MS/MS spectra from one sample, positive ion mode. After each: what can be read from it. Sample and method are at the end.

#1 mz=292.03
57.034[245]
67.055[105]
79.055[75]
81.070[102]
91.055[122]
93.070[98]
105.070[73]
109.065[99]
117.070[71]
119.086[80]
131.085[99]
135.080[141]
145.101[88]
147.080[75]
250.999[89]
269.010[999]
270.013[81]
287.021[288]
Small ions: 91.055 C7H7+, 81.070 C6H9+, 79.055 C6H7+, 67.055 C5H7+, 57.034 C3H5O+. Retention 246 s.

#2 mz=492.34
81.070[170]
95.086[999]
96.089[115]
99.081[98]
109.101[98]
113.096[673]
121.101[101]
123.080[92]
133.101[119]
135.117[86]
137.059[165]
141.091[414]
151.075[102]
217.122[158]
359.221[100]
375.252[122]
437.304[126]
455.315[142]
Ion formula probably C29H47O6+. What was isolated is the M+1 isotope of that ion. (p = 0.82). Retention 247 s.

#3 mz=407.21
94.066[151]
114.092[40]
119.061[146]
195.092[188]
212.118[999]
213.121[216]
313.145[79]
Small ions: 119.061 C7H7N2+, 94.066 C6H8N+. Retention 251 s.

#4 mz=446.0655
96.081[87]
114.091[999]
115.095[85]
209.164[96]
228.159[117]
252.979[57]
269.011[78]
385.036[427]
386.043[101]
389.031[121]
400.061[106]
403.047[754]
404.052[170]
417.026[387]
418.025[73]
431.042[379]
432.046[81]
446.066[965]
Small ions: 96.081 C6H10N+. Retention 247 s.

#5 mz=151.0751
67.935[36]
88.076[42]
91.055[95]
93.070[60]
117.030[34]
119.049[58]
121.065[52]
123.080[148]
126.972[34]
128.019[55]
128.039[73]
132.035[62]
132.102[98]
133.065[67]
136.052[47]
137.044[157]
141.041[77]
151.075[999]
Small ions: 93.070 C7H9+, 91.055 C7H7+, 88.076 C4H10NO+. Retention 247 s.

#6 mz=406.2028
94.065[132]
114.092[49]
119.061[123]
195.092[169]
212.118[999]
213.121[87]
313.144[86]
Small ions: 119.061 C7H7N2+, 94.065 C6H8N+. Retention 250 s.

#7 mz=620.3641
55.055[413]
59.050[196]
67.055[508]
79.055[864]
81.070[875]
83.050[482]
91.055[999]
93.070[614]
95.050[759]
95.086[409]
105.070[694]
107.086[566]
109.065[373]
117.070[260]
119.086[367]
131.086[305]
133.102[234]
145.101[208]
Small ions: 131.086 C10H11+, 119.086 C9H11+, 117.070 C9H9+, 109.065 C7H9O+, 107.086 C8H11+, 105.070 C8H9+, 95.086 C7H11+, 95.050 C6H7O+, 93.070 C7H9+, 91.055 C7H7+, 83.050 C5H7O+, 81.070 C6H9+, 79.055 C6H7+, 67.055 C5H7+, 59.050 C3H7O+, 55.055 C4H7+. Retention 252 s.

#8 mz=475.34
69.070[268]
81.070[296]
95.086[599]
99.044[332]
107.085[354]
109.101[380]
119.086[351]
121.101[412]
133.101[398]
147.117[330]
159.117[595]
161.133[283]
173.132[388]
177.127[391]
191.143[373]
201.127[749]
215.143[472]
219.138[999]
Small ions: 173.132 C13H17+, 161.133 C12H17+, 119.086 C9H11+, 109.101 C8H13+, 107.085 C8H11+, 99.044 C5H7O2+, 95.086 C7H11+, 81.070 C6H9+, 69.070 C5H9+. Retention 246 s.

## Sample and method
Sample origin: Euphorbiaceae
Acquired on: Q-Exactive Plus
Preparation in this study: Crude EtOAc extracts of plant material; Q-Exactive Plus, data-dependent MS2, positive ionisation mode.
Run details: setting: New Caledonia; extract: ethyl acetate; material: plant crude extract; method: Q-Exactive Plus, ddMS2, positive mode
Project: New Caledonian Euphorbiaceae part1
